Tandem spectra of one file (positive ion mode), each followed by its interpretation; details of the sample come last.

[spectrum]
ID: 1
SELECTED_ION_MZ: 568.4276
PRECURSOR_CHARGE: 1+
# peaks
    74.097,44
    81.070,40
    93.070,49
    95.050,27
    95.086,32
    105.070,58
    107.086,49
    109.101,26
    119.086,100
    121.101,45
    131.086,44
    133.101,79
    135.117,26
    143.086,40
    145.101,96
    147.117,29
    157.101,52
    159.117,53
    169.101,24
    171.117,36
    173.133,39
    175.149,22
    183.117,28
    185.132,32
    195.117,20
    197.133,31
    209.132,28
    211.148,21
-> Low-mass fragments fit 173.133 C13H17+, 169.101 C13H13+, 159.117 C12H15+, 157.101 C12H13+, 147.117 C11H15+, 145.101 C11H13+, 143.086 C11H11+, 135.117 C10H15+, 133.101 C10H13+, 131.086 C10H11+, 121.101 C9H13+, 119.086 C9H11+, 109.101 C8H13+, 107.086 C8H11+, 105.070 C8H9+, 95.086 C7H11+, 95.050 C6H7O+, 93.070 C7H9+, 81.070 C6H9+, 74.097 C4H12N+. No formula scored well. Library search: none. Observed at 690 s.

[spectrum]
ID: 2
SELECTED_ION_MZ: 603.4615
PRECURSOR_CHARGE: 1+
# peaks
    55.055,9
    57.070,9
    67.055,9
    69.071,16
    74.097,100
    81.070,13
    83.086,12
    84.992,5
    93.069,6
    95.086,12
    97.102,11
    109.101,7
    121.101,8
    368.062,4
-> Best ion formula, uncertain: C37H63O6+. Another ion of the same compound would help confirm this. Much of the strong signal is not assigned to this ion. Observed at 691 s.

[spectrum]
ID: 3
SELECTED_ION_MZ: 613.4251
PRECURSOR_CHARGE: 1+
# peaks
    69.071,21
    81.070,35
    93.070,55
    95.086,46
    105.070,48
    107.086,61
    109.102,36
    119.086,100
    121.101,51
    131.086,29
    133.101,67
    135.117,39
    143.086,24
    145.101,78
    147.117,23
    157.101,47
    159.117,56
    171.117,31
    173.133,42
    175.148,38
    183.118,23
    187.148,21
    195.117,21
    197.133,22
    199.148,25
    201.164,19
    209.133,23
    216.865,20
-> Best ion formula, uncertain: C41H57O4+. Confidence 0.72. Observed at 693 s.
Fragment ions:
  69.071: C5H9+
  81.070: C6H9+
  93.070: C7H9+
  95.086: C7H11+
  105.070: C8H9+
  107.086: C8H11+
  109.102: C8H13+
  119.086: C9H11+
  121.101: C9H13+
  131.086: C10H11+
  133.101: C10H13+
  135.117: C10H15+
  143.086: C11H11+
  145.101: C11H13+
  147.117: C11H15+
  157.101: C12H13+
  159.117: C12H15+
  171.117: C13H15+
  173.133: C13H17+
  175.148: C13H19+
  183.118: C14H15+
  187.148: C14H19+
  195.117: C15H15+
  197.133: C15H17+
  199.148: C15H19+
  201.164: C15H21+
  209.133: C16H17+

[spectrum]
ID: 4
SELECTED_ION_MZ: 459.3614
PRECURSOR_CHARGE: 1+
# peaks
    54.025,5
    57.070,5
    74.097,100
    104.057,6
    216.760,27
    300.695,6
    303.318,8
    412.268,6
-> Low-mass fragments fit 74.097 C4H12N+, 57.070 C4H9+. Formula candidates: C25H51N2O3S+ 0.15. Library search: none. Observed at 694 s.

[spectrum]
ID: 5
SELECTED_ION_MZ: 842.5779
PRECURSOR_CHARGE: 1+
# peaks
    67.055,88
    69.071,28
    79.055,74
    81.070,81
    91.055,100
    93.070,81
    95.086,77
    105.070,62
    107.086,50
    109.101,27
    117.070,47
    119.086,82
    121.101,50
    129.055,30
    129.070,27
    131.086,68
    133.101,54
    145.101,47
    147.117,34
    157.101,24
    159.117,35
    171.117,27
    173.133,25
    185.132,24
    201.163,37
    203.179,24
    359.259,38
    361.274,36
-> Low-mass fragments fit 173.133 C13H17+, 171.117 C13H15+, 159.117 C12H15+, 147.117 C11H15+, 145.101 C11H13+, 133.101 C10H13+, 131.086 C10H11+, 129.070 C10H9+, 129.055 C6H9O3+, 121.101 C9H13+, 119.086 C9H11+, 117.070 C9H9+, 109.101 C8H13+, 107.086 C8H11+, 105.070 C8H9+, 95.086 C7H11+, 93.070 C7H9+, 91.055 C7H7+, 81.070 C6H9+, 79.055 C6H7+, 69.071 C5H9+, 67.055 C5H7+. Often a marker: 91.055 (benzyl or tropylium); isomers are possible. No formula scored well. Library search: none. Observed at 700 s.

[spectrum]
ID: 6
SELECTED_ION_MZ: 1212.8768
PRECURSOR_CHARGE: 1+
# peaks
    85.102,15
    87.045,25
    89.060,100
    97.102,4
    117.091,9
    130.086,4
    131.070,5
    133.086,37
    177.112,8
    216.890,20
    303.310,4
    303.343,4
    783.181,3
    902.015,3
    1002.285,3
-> Tentatively CCCCCCCCCCCCCCCCCCOCCOCCOCCOCCOCCOCCOCCOCCOCCOCCOCCOCCOCCOCCOCCOCCOCCOCCOCCOCCOCCO or a related isomer (C60H122O22, [M+NH4]+). Confidence 0.51. Observed at 702 s.
Candidates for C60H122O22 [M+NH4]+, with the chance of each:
  CCCCCCCCCCCCCCCCCCOCCOCCOCCOCCOCCOCCOCCOCCOCCOCCOCCOCCOCCOCCOCCOCCOCCOCCOCCOCCOCCO, p=0.42
  none of these, p=0.58
Fragment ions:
  85.102: C6H13+
  87.045: C4H7O2+
  89.060: C4H9O2+
  97.102: C7H13+
  117.091: C6H13O2+
  131.070: C6H11O3+
  133.086: C6H13O3+
  177.112: C8H17O4+

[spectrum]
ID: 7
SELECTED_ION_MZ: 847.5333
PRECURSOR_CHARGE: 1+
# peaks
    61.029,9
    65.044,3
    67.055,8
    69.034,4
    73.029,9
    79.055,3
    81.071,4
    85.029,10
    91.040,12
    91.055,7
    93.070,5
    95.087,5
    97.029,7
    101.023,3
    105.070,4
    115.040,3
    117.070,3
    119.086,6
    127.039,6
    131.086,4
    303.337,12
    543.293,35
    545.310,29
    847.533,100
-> Low-mass fragments fit 131.086 C10H11+, 127.039 C6H7O3+, 119.086 C9H11+, 117.070 C9H9+, 105.070 C8H9+, 101.023 C4H5O3+, 97.029 C5H5O2+, 93.070 C7H9+, 91.055 C7H7+, 91.040 C3H7O3+, 85.029 C4H5O2+, 81.071 C6H9+, 79.055 C6H7+, 73.029 C3H5O2+, 69.034 C4H5O+, 67.055 C5H7+, 61.029 C2H5O2+. Often a marker: 91.055 (benzyl or tropylium); isomers are possible. No formula scored well. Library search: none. Observed at 703 s.

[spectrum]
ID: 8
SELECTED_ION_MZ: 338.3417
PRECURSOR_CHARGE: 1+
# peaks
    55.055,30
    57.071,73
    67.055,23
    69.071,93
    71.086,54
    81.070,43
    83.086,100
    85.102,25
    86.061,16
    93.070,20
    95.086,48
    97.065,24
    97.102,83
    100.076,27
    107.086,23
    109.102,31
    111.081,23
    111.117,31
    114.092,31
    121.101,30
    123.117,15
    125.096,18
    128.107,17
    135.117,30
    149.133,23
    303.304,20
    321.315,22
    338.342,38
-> Ion C22H44NO+, likely [M+H]+ of C22H43NO; structure open. Likely class: Fatty Acyls. Confidence 0.94. Observed at 703 s.
Fragment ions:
  55.055: C4H7+
  57.071: C4H9+
  67.055: C5H7+
  69.071: C5H9+
  71.086: C5H11+
  81.070: C6H9+
  83.086: C6H11+
  85.102: C6H13+
  86.061: C4H8NO+
  93.070: C7H9+
  95.086: C7H11+
  97.065: C6H9O+
  97.102: C7H13+
  100.076: C5H10NO+
  107.086: C8H11+
  109.102: C8H13+
  111.081: C7H11O+
  111.117: C8H15+
  114.092: C6H12NO+
  121.101: C9H13+
  123.117: C9H15+
  125.096: C8H13O+
  128.107: C7H14NO+
  135.117: C10H15+
  149.133: C11H17+
  338.342: C22H44NO+ (precursor)

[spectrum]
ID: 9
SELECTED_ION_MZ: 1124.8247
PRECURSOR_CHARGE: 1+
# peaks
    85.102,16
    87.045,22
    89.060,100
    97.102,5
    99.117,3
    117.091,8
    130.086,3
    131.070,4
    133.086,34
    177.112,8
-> Tentatively CCCCCCCCCCCCCCCCCCOCCOCCOCCOCCOCCOCCOCCOCCOCCOCCOCCOCCOCCOCCOCCOCCOCCOCCOCCO or a related isomer (C56H114O20, [M+NH4]+). Confidence 0.51. Observed at 703 s.
Candidates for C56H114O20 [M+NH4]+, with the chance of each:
  CCCCCCCCCCCCCCCCCCOCCOCCOCCOCCOCCOCCOCCOCCOCCOCCOCCOCCOCCOCCOCCOCCOCCOCCOCCO, p=0.41
  none of these, p=0.59
Fragment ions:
  85.102: C6H13+
  87.045: C4H7O2+
  89.060: C4H9O2+
  97.102: C7H13+
  117.091: C6H13O2+
  133.086: C6H13O3+
  177.112: C8H17O4+

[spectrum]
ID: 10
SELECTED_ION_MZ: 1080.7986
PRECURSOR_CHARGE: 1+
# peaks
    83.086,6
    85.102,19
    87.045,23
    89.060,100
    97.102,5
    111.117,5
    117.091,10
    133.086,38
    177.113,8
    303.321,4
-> Ion C54H114NO19+, likely [M+NH4]+ of C54H110O19; structure open. Confidence 0.88. Observed at 704 s.
Candidates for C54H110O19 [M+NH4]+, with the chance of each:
  CCCCCCCCCCCCCCCCCCOCCOCCOCCOCCOCCOCCOCCOCCOCCOCCOCCOCCOCCOCCOCCOCCOCCOCCO, p=0.48
  none of these, p=0.52
Fragment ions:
  83.086: C6H11+
  85.102: C6H13+
  87.045: C4H7O2+
  89.060: C4H9O2+
  97.102: C7H13+
  111.117: C8H15+
  117.091: C6H13O2+
  133.086: C6H13O3+
  177.113: C8H17O4+

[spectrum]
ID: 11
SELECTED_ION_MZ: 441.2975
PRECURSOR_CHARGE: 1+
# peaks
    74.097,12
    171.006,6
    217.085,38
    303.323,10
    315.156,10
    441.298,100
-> Tentatively Diisononyl phthalate, CC(C)CCCCCCOC(=O)c1ccccc1C(=O)OCCCCCCC(C)C or a related isomer (C26H42O4, [M+Na]+). Likely class: Benzene and substituted derivatives. Confidence 0.52. Observed at 704 s.
Candidates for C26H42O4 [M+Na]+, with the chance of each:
  Diisononyl phthalate, CC(C)CCCCCCOC(=O)c1ccccc1C(=O)OCCCCCCC(C)C, p=0.41
  Bis(3,5,5-trimethylhexyl) phthalate, CC(CCOC(=O)c1ccccc1C(=O)OCCC(C)CC(C)(C)C)CC(C)(C)C, p=0.05
  bis(2-ethylheptyl) benzene-1,2-dicarboxylate, CCCCCC(CC)COC(=O)c1ccccc1C(=O)OCC(CC)CCCCC, p=0.05
  none of these, p=0.49
Fragment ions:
  217.085: C11H14NaO3+
  441.298: C26H42NaO4+ (precursor)

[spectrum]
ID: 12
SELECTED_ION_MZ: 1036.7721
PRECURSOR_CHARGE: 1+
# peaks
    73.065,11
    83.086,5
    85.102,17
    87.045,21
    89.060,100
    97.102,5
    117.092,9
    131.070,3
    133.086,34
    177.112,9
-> Ion C52H110NO18+, likely [M+NH4]+ of C52H106O18; structure open. Confidence 0.83. Observed at 705 s.
Candidates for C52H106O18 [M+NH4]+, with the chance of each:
  CCCCCCCCCCCCCCCCCCOCCOCCOCCOCCOCCOCCOCCOCCOCCOCCOCCOCCOCCOCCOCCOCCOCCO, p=0.48
  none of these, p=0.52
Fragment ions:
  73.065: C4H9O+
  83.086: C6H11+
  85.102: C6H13+
  87.045: C4H7O2+
  89.060: C4H9O2+
  97.102: C7H13+
  117.092: C6H13O2+
  133.086: C6H13O3+
  177.112: C8H17O4+

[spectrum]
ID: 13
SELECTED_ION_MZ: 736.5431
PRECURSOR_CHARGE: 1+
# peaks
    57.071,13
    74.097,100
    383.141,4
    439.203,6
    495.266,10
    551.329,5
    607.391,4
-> Low-mass fragments fit 74.097 C4H12N+, 57.071 C4H9+. Formula candidates: C46H75NO4P+ 0.16. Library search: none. Observed at 705 s.

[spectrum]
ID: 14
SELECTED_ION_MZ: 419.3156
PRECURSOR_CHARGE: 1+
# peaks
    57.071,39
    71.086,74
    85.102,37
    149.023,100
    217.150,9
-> Ion C26H43O4+, likely [M+H]+ of C26H42O4; structure open. Confidence 0.98. Observed at 706 s.
Candidates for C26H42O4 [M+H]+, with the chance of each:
  Diisononyl phthalate, CC(C)CCCCCCOC(=O)c1ccccc1C(=O)OCCCCCCC(C)C, p=0.30
  Bis(3,5,5-trimethylhexyl) phthalate, CC(CCOC(=O)c1ccccc1C(=O)OCCC(C)CC(C)(C)C)CC(C)(C)C, p=0.05
  bis(2,4-dimethylheptyl) benzene-1,2-dicarboxylate, CCCC(C)CC(C)COC(=O)c1ccccc1C(=O)OCC(C)CC(C)CCC, p=0.03
  none of these, p=0.62
Fragment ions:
  57.071: C4H9+
  71.086: C5H11+
  85.102: C6H13+
  149.023: C8H5O3+

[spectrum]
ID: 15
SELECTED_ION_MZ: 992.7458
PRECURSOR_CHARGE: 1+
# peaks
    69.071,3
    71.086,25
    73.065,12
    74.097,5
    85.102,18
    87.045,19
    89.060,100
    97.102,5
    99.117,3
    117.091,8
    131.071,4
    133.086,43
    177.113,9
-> Ion C50H106NO17+, likely [M+NH4]+ of C50H102O17; structure open. Confidence 0.89. Observed at 706 s.
Candidates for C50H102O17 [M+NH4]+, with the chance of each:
  CCCCCCCCCCCCCCCCCCOCCOCCOCCOCCOCCOCCOCCOCCOCCOCCOCCOCCOCCOCCOCCOCCO, p=0.52
  CC(C)CCCCCCCCCCCCCCCOCCOCCOCCOCCOCCOCCOCCOCCOCCOCCOCCOCCOCCOCCOCCOCCO, p=0.04
  none of these, p=0.44
Fragment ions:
  71.086: C5H11+
  73.065: C4H9O+
  85.102: C6H13+
  87.045: C4H7O2+
  89.060: C4H9O2+
  97.102: C7H13+
  117.091: C6H13O2+
  131.071: C6H11O3+
  133.086: C6H13O3+
  177.113: C8H17O4+

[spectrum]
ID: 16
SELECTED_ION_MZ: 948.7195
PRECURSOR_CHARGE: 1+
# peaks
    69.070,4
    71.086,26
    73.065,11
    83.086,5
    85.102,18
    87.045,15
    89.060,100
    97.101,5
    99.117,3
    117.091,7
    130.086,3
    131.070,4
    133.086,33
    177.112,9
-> Ion C48H102NO16+, likely [M+NH4]+ of C48H98O16; structure open. Confidence 0.87. Observed at 707 s.
Candidates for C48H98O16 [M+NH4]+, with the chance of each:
  CCCCCCCCCCCCCCCCCCOCCOCCOCCOCCOCCOCCOCCOCCOCCOCCOCCOCCOCCOCCOCCO, p=0.48
  none of these, p=0.52
Fragment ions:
  71.086: C5H11+
  73.065: C4H9O+
  83.086: C6H11+
  85.102: C6H13+
  87.045: C4H7O2+
  89.060: C4H9O2+
  97.101: C7H13+
  117.091: C6H13O2+
  133.086: C6H13O3+
  177.112: C8H17O4+

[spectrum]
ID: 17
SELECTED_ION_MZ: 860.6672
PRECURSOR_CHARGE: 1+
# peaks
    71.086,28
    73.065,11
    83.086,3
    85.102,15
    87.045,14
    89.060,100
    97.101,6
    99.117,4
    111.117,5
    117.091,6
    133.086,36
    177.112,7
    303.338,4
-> Ion C44H94NO14+, likely [M+NH4]+ of C44H90O14; structure open. Confidence 0.86. Observed at 709 s.
Candidates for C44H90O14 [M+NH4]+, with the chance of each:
  CCCCCCCCCCCCCCCCCCOCCOCCOCCOCCOCCOCCOCCOCCOCCOCCOCCOCCOCCO, p=0.51
  none of these, p=0.49
Fragment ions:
  71.086: C5H11+
  73.065: C4H9O+
  85.102: C6H13+
  87.045: C4H7O2+
  89.060: C4H9O2+
  97.101: C7H13+
  99.117: C7H15+
  111.117: C8H15+
  117.091: C6H13O2+
  133.086: C6H13O3+
  177.112: C8H17O4+

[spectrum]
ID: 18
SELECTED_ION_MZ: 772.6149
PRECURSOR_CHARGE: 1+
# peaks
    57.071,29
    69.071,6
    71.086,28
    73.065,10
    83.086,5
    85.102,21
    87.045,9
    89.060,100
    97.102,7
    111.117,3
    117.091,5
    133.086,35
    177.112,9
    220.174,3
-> Tentatively CCCCCCCCCCCCCCCCCCOCCOCCOCCOCCOCCOCCOCCOCCOCCOCCOCCO or a related isomer (C40H82O12, [M+NH4]+). Confidence 0.59. Observed at 710 s.
Candidates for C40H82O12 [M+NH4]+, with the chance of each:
  CCCCCCCCCCCCCCCCCCOCCOCCOCCOCCOCCOCCOCCOCCOCCOCCOCCO, p=0.59
  none of these, p=0.41
Fragment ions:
  57.071: C4H9+
  69.071: C5H9+
  71.086: C5H11+
  73.065: C4H9O+
  83.086: C6H11+
  85.102: C6H13+
  87.045: C4H7O2+
  89.060: C4H9O2+
  97.102: C7H13+
  117.091: C6H13O2+
  133.086: C6H13O3+
  177.112: C8H17O4+

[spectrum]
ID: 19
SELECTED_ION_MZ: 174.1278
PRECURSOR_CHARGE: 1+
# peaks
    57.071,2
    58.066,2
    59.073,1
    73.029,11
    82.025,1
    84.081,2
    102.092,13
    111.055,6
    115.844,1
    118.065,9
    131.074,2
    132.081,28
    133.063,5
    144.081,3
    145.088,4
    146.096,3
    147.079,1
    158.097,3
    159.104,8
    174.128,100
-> Tentatively 2,2,4-Trimethyl-1,2-dihydroquinoline, CC1=CC(C)(C)Nc2ccccc21 or a related isomer (C12H15N, [M+H]+). Confidence 0.70. Observed at 711 s.
Candidates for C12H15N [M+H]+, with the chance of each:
  2,2,4-Trimethyl-1,2-dihydroquinoline, CC1=CC(C)(C)Nc2ccccc21, p=0.45
  none of these, p=0.55
Fragment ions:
  57.071: C4H9+
  58.066: C3H8N+
  84.081: C5H10N+ (C7H6 lost)
  118.065: C8H8N+ (C4H8 lost)
  132.081: C9H10N+ (C3H6 lost)
  144.081: C10H10N+ (C2H6 lost)
  145.088: C10H11N+•
  146.096: C10H12N+ (C2H4 lost)
  158.097: C11H12N+ (CH4 lost)
  159.104: C11H13N+•
  174.128: C12H16N+ (precursor)

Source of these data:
Source given for the study: environmental samples
Instrument: Q Exactive HF
Preparation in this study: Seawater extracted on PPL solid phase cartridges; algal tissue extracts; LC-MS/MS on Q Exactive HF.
Setting: kelp forest site 2
Material: algal tissue extract
Project: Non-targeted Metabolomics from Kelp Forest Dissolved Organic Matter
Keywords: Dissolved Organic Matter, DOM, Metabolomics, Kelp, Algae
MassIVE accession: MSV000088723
